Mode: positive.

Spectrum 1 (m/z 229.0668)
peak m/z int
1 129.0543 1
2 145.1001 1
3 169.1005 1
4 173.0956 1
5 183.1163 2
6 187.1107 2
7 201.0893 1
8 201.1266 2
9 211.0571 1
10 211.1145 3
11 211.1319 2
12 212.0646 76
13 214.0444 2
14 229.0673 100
Likely formula C14H12OS ([M+H]+, ion C14H13OS+). Estimated probability 0.76. RT = 728 s.
Structure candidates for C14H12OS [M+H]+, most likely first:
16% 2,8-dimethyldibenzothiophene 5-oxide, Cc1ccc2c(c1)-c1cc(C)ccc1S2=O
5% 2-methyl-9H-thioxanthene 10-oxide, Cc1ccc2c(c1)Cc1ccccc1S2=O
3% 2-methylsulfinyl-9H-fluorene, CS(=O)c1ccc2c(c1)Cc1ccccc1-2
3% 3,7-dimethyldibenzothiophene 5-oxide, Cc1ccc2c(c1)S(=O)c1cc(C)ccc1-2
73% something else
Annotated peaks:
m/z 229.0673 C14H13OS+ (precursor)
m/z 212.0646 C14H12S+•

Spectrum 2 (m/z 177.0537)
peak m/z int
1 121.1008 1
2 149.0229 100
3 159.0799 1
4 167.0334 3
Ion formula C10H9O3+; adduct and structure open. Estimated probability 0.95. RT = 831 s.
Structure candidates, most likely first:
30% Monoethyl phthalate, CCOC(=O)c1ccccc1C(=O)O as [M+H-H2O]+
4% 3,4-dihydro-2-benzoxepine-1,5-dione, O=C1CCOC(=O)c2ccccc21 as [M+H]+
66% something else
Annotated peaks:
m/z 149.0229 C8H5O3+ (C2H4 lost)

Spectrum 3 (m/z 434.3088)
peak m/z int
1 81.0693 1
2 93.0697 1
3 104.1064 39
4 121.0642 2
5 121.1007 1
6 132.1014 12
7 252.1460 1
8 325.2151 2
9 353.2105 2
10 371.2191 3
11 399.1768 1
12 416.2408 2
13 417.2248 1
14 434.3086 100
[M+H]+ of C22H43NO7; probably CCCCCCCCCCCC(=O)OCC(O)COC(OCC[N+](C)(C)C)C(=O)[O-] or a near isomer. Estimated probability 0.76. RT = 823 s.
Structure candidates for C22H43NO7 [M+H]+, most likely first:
76% CCCCCCCCCCCC(=O)OCC(O)COC(OCC[N+](C)(C)C)C(=O)[O-]
24% something else
Annotated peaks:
m/z 434.3086 C22H44NO7+ (precursor)
m/z 132.1014 C6H14NO2+
m/z 121.0642 C8H9O+
m/z 104.1064 C5H14NO+

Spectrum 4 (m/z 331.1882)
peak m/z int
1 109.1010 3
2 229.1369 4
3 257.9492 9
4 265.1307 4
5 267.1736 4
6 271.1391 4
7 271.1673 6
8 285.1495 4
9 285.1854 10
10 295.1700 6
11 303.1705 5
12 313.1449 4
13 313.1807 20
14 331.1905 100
Ion formula C20H27O4+; adduct and structure open. RT = 806 s

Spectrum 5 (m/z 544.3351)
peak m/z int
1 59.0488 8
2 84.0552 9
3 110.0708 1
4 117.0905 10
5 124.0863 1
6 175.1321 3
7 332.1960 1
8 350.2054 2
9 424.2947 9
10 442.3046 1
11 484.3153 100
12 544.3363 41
Likely formula C30H45N3O6 ([M+H]+, ion C30H46N3O6+). Estimated probability 0.82. RT = 763 s.
Annotated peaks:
m/z 544.3363 C30H46N3O6+ (precursor)
m/z 484.3153 C28H42N3O4+ (C2H4O2 lost)
m/z 424.2947 C26H38N3O2+ (C4H8O4 lost)
m/z 117.0905 C6H13O2+
m/z 84.0552 C3H6N3+
m/z 59.0488 C3H7O+

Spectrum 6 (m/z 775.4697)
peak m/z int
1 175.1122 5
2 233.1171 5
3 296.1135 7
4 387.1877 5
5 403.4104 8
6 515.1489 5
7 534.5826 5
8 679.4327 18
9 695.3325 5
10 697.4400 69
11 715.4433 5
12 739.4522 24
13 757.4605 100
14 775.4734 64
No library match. Formula: undetermined. Precursor loses H2O to 757.4605, 2 H2O to 739.4522. RT = 714 s

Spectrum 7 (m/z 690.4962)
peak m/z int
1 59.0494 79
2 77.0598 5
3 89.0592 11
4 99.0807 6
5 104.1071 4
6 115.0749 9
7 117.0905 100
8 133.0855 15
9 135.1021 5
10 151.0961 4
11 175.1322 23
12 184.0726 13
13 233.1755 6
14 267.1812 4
Tentative composition C33H72NO13+. This spectrum alone may not be enough to confirm it. Estimated probability 0.58. RT = 853 s.
Annotated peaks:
m/z 184.0726 C9H12O4+•
m/z 175.1322 C9H19O3+
m/z 151.0961 C6H15O4+
m/z 135.1021 C6H15O3+
m/z 133.0855 C6H13O3+
m/z 117.0905 C6H13O2+
m/z 115.0749 C6H11O2+
m/z 99.0807 C6H11O+
m/z 89.0592 C4H9O2+
m/z 77.0598 C3H9O2+
m/z 59.0494 C3H7O+

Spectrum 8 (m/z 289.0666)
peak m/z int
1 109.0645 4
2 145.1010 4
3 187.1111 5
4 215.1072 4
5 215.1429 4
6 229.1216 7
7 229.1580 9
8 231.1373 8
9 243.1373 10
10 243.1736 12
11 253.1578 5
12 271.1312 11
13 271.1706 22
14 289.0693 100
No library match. Formula: undetermined. Low-mass fragments fit 109.0645 C7H9O+. RT = 736 s

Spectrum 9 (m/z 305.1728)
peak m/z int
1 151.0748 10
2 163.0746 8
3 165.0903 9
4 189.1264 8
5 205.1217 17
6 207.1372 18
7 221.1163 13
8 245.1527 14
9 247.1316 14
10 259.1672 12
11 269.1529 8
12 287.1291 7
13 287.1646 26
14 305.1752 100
Ion formula C18H25O4+; adduct and structure open. Estimated probability 1.00. RT = 691 s.
Annotated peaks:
m/z 305.1752 C18H25O4+ (precursor)
m/z 269.1529 C18H21O2+ (2 H2O lost)
m/z 247.1316 C15H19O3+ (C3H6O lost)
m/z 245.1527 C16H21O2+ (C2H4O2 lost)
m/z 221.1163 C13H17O3+ (C5H8O lost)
m/z 207.1372 C13H19O2+ (C5H6O2 lost)
m/z 205.1217 C13H17O2+ (C5H8O2 lost)
m/z 189.1264 C13H17O+ (C5H8O3 lost)
m/z 165.0903 C10H13O2+ (C8H12O2 lost)
m/z 163.0746 C10H11O2+ (C8H14O2 lost)
m/z 151.0748 C9H11O2+ (C9H14O2 lost)

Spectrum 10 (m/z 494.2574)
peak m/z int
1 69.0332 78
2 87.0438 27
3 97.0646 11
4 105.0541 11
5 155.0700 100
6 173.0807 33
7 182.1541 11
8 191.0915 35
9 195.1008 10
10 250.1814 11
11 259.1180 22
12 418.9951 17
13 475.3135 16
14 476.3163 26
Tentative composition C22H40NO11+. Estimated probability 0.75. RT = 658 s.
Annotated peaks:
m/z 195.1008 C11H15O3+
m/z 191.0915 C8H15O5+
m/z 182.1541 C11H20NO+
m/z 173.0807 C8H13O4+
m/z 155.0700 C8H11O3+
m/z 105.0541 C4H9O3+
m/z 97.0646 C6H9O+
m/z 87.0438 C4H7O2+
m/z 69.0332 C4H5O+

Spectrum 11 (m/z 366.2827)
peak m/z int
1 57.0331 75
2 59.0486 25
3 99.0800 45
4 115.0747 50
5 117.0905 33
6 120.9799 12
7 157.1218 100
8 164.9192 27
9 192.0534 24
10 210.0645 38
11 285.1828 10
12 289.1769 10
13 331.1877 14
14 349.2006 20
[M+NH4]+ of C18H36O6; a weak lead is C=CCOCC(C)OCC(C)OCC(C)OCC(C)OCC(C)O or something close to it. Estimated probability 0.50. RT = 784 s.
Structure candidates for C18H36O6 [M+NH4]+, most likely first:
10% C=CCOCC(C)OCC(C)OCC(C)OCC(C)OCC(C)O
7% C=CCOC(C)COC(C)COC(C)COC(C)COC(C)CO
83% something else
Annotated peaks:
m/z 157.1218 C9H17O2+
m/z 117.0905 C6H13O2+
m/z 115.0747 C6H11O2+
m/z 99.0800 C6H11O+
m/z 59.0486 C3H7O+
m/z 57.0331 C3H5O+

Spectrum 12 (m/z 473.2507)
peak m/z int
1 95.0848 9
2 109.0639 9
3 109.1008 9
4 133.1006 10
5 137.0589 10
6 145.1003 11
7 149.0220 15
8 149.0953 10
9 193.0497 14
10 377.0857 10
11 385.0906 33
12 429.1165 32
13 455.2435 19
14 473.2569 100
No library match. Formula: undetermined. Low-mass fragments fit 149.0953 C10H13O+, 145.1003 C11H13+, 133.1006 C10H13+, 109.1008 C8H13+, 95.0848 C7H11+. RT = 804 s

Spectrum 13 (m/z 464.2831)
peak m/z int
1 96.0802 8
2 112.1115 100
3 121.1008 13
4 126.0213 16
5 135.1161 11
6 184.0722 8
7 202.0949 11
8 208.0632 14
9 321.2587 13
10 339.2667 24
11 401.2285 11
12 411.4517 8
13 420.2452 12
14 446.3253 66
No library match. Formula: undetermined. Low-mass fragments fit 135.1161 C10H15+, 121.1008 C9H13+, 112.1115 C7H14N+, 96.0802 C6H10N+. RT = 843 s

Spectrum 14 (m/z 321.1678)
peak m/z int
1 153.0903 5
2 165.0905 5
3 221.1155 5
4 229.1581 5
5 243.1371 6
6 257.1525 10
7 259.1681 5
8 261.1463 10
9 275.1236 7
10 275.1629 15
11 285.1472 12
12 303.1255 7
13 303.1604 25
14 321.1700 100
Likely formula C18H24O5 ([M+H]+, ion C18H25O5+). Estimated probability 0.84. RT = 572 s.
Annotated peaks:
m/z 321.1700 C18H25O5+ (precursor)
m/z 285.1472 C18H21O3+ (2 H2O lost)
m/z 275.1629 C17H23O3+ (CH2O2 lost)
m/z 259.1681 C17H23O2+ (CH2O3 lost)
m/z 257.1525 C17H21O2+ (CH2O2 + H2O lost)
m/z 243.1371 C16H19O2+ (C2H6O3 lost)
m/z 229.1581 C16H21O+ (C2H4O4 lost)
m/z 165.0905 C10H13O2+ (C8H12O3 lost)
m/z 153.0903 C9H13O2+ (C9H12O3 lost)

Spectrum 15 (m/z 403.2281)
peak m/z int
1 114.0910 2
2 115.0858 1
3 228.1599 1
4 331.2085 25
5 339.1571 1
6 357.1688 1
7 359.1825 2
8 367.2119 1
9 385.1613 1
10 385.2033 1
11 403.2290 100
Likely formula C18H36O8 ([M+Na]+, ion C18H36NaO8+). Likely class: Carboxylic acids and derivatives. This scan alone may not settle the call. Estimated probability 0.92. RT = 595 s.
Structure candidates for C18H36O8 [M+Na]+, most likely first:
29% CCC(C)COCCOCCOCCOCCOCCOCCC(=O)O
20% CCCCCOCCOCCOCCOCCOCCOCCC(=O)O
3% CC(O)COC(C)COC(C)COC(C)COC(C)COCCC(=O)O
48% something else
Annotated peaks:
m/z 403.2290 C18H36NaO8+ (precursor)
m/z 331.2085 C15H32NaO6+ (C3H4O2 lost)

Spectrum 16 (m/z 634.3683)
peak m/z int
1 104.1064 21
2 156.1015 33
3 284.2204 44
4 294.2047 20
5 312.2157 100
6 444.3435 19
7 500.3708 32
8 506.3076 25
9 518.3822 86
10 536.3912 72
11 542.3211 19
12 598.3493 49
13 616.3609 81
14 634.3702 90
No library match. Ranked ion formulas (unconfirmed): C36H53NNaO7+, score 0.51; C33H57KNO8+, score 0.45. The first would be C36H53NO7 as [M+Na]+. If C36H53NNaO7+: fragment formulas: 616.3609 C36H51NNaO6+, 542.3211 C33H45NNaO4+, 506.3076 C26H45NNaO7+, 444.3435 C26H47NNaO3+, 312.2157 C17H30NO4+, 294.2047 C17H28NO3+, 284.2204 C16H30NO3+, 156.1015 C8H14NO2+, 104.1064 C5H14NO+. Precursor loses 2 H2O to 598.3493. RT = 815 s

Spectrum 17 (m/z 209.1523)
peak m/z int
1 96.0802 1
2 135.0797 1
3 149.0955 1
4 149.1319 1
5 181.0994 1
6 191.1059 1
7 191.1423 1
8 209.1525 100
Ion formula C13H21O2+; adduct and structure open. Estimated probability 0.93. RT = 824 s.
Structure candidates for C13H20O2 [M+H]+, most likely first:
14% CC1=CCC(C)C(C)(C)C1C1OC=CO1
5% CC(C)C1CCC(C)C2(O)CC(=O)C=C12
81% something else
Annotated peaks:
m/z 209.1525 C13H21O2+ (precursor)
m/z 191.1423 C13H19O+ (H2O lost)
m/z 149.1319 C11H17+ (C2H4O2 lost)
m/z 149.0955 C10H13O+ (C3H8O lost)
m/z 135.0797 C9H11O+ (C4H10O lost)

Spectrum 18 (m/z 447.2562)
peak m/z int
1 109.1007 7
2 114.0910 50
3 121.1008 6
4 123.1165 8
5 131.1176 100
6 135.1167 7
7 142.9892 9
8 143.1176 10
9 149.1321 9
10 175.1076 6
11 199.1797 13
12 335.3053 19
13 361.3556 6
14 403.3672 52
Ion formula C22H39O9+; adduct and structure open. Another ion of the same compound would help confirm this. Much of the strong signal is not assigned to this ion. RT = 842 s

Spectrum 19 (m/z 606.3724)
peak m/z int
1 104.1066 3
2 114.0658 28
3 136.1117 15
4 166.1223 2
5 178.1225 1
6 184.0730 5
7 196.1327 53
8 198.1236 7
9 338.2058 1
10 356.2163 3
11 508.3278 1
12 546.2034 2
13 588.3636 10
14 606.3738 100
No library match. Ranked ion formulas (unconfirmed): C32H52N3O8+, score 0.68. The first would be C32H51N3O8 as [M+H]+. If C32H52N3O8+: fragment formulas: 588.3636 C32H50N3O7+, 356.2163 C17H30N3O5+, 198.1236 C9H16N3O2+, 196.1327 C11H18NO2+, 136.1117 C9H14N+, 114.0658 C4H8N3O+, 104.1066 C5H14NO+. Precursor loses H2O to 588.3636. RT = 630 s

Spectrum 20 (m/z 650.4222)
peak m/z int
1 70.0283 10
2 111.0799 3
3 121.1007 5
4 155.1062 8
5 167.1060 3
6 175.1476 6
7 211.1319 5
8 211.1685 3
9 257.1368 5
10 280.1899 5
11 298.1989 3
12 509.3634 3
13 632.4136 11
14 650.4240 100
Tentative composition C36H60NO9+. Estimated probability 0.61. RT = 722 s.
Annotated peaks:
m/z 650.4240 C36H60NO9+ (precursor)
m/z 632.4136 C36H58NO8+ (H2O lost)
m/z 280.1899 C16H26NO3+
m/z 257.1368 C13H21O5+
m/z 211.1685 C13H23O2+
m/z 211.1319 C12H19O3+
m/z 175.1476 C13H19+
m/z 167.1060 C10H15O2+
m/z 155.1062 C9H15O2+
m/z 121.1007 C9H13+
m/z 111.0799 C7H11O+
m/z 70.0283 C3H4NO+

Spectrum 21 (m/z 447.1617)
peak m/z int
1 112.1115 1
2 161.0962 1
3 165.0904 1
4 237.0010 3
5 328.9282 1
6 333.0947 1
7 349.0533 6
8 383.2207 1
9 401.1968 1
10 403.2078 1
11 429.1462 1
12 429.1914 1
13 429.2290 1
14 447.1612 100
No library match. Ranked ion formulas (unconfirmed): C23H32BrN2O2+, score 0.42. Low-mass fragments fit 112.1115 C7H14N+. RT = 681 s

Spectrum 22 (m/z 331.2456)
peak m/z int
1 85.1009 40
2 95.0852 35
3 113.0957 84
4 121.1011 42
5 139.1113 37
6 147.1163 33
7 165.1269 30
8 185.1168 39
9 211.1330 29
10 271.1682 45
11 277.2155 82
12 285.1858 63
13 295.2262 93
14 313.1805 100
Likely formula C18H34O5 ([M+H]+, ion C18H35O5+). Estimated probability 0.89. RT = 857 s.
Annotated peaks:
m/z 295.2262 C18H31O3+ (2 H2O lost)
m/z 277.2155 C18H29O2+ (3 H2O lost)
m/z 185.1168 C10H17O3+ (C8H18O2 lost)
m/z 165.1269 C11H17O+ (C7H18O4 lost)
m/z 147.1163 C11H15+ (C7H20O5 lost)
m/z 139.1113 C9H15O+ (C9H20O4 lost)
m/z 121.1011 C9H13+
m/z 113.0957 C7H13O+
m/z 95.0852 C7H11+
m/z 85.1009 C6H13+

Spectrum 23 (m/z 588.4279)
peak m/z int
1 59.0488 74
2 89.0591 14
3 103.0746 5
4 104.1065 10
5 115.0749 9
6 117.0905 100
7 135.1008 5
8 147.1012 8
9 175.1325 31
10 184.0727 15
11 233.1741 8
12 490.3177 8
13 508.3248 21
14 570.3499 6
Tentative composition C28H62NO11+. Estimated probability 0.58. RT = 771 s.
Structure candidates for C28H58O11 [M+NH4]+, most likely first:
21% COCC(O)COC(C)COC(C)COC(C)COC(C)COC(C)COC(C)COC(C)COC(C)CO
79% something else
Annotated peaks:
m/z 233.1741 C12H25O4+
m/z 184.0727 C9H12O4+•
m/z 175.1325 C9H19O3+
m/z 147.1012 C7H15O3+
m/z 135.1008 C6H15O3+
m/z 117.0905 C6H13O2+
m/z 115.0749 C6H11O2+
m/z 103.0746 C5H11O2+
m/z 89.0591 C4H9O2+
m/z 59.0488 C3H7O+

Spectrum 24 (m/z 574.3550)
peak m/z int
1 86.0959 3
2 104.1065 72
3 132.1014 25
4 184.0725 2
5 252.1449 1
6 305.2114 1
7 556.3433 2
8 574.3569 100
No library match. Formula: undetermined. Low-mass fragments fit 132.1014 C6H14NO2+, 104.1065 C5H14NO+. RT = 733 s

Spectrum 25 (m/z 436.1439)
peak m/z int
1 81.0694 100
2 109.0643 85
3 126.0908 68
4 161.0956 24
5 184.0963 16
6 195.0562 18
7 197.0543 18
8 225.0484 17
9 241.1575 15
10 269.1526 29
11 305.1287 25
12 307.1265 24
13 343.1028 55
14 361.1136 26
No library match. Formula: undetermined. Precursor loses C2H5NO2 to 361.1136. Low-mass fragments fit 126.0908 C7H12NO+, 109.0643 C7H9O+, 81.0694 C6H9+. RT = 693 s

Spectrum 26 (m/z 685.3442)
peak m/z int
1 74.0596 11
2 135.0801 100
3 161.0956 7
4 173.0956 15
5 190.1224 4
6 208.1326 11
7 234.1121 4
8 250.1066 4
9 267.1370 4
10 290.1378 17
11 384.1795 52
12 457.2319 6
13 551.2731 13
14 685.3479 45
Likely formula C40H48N2O8 ([M+H]+, ion C40H49N2O8+). Likely class: Benzene and substituted derivatives. Estimated probability 0.88. RT = 751 s.
Structure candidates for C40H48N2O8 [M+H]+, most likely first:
22% CC(C)(c1ccc(O)cc1)c1ccc(OCC(O)CNC(=O)CCC(=O)NCC(O)COc2ccc(C(C)(C)c3ccc(O)cc3)cc2)cc1 (in silico)
78% something else
Annotated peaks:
m/z 685.3479 C40H49N2O8+ (precursor)
m/z 551.2731 C31H39N2O7+ (C9H10O lost)
m/z 457.2319 C25H33N2O6+
m/z 384.1795 C22H26NO5+
m/z 290.1378 C16H20NO4+
m/z 267.1370 C18H19O2+
m/z 208.1326 C12H18NO2+
m/z 190.1224 C12H16NO+
m/z 173.0956 C12H13O+
m/z 161.0956 C11H13O+
m/z 135.0801 C9H11O+
m/z 74.0596 C3H8NO+

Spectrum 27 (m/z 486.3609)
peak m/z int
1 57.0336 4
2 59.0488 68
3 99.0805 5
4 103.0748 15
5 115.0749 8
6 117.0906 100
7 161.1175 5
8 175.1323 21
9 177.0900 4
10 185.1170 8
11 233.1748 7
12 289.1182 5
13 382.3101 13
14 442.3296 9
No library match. Formula: undetermined. Low-mass fragments fit 117.0906 C6H13O2+, 115.0749 C6H11O2+, 103.0748 C5H11O2+, 99.0805 C6H11O+, 59.0488 C3H7O+. RT = 681 s

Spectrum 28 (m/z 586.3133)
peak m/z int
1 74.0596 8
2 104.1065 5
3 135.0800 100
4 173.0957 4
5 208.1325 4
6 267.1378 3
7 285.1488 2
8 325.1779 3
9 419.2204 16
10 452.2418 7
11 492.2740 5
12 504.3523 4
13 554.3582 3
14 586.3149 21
Tentative composition C36H44NO6+. Likely class: Benzene and substituted derivatives. Estimated probability 0.84. RT = 811 s.
Annotated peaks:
m/z 586.3149 C36H44NO6+ (precursor)
m/z 492.2740 C30H38NO5+ (C6H6O lost)
m/z 452.2418 C27H34NO5+ (C9H10O lost)
m/z 419.2204 C27H31O4+ (C9H13NO2 lost)
m/z 173.0957 C12H13O+
m/z 135.0800 C9H11O+
m/z 104.1065 C5H14NO+
m/z 74.0596 C3H8NO+

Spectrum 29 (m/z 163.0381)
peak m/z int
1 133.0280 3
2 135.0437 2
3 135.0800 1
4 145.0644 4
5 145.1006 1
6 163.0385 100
Ion formula C9H7O3+; adduct and structure open. RT = 569 s

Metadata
Source given for the study: environmental samples
Instrument: LTQ Orbitrap Elite
Material: bulk seawater dissolved organic matter
Extract: solid phase extraction, PPL 200 mg
Study: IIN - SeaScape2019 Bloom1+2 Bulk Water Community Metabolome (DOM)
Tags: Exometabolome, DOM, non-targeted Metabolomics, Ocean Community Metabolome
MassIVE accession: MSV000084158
